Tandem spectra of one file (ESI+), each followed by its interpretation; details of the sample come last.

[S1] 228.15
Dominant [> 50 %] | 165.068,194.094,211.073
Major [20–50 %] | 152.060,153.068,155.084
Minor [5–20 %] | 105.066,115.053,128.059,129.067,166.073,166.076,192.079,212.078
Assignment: Formula: undetermined. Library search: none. Elutes at 20.3 min.

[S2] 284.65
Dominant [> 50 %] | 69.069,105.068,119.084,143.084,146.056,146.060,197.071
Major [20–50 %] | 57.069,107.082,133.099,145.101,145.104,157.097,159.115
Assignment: Formula: undetermined. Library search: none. Elutes at 20.3 min.

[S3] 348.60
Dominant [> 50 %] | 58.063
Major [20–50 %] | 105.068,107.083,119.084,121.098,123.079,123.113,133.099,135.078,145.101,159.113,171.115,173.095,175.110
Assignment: Small ions: 121.098 C4H13N2O2+. Formula: undetermined. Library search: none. Elutes at 20.3 min.

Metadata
Species named by the depositors: Water
Preparation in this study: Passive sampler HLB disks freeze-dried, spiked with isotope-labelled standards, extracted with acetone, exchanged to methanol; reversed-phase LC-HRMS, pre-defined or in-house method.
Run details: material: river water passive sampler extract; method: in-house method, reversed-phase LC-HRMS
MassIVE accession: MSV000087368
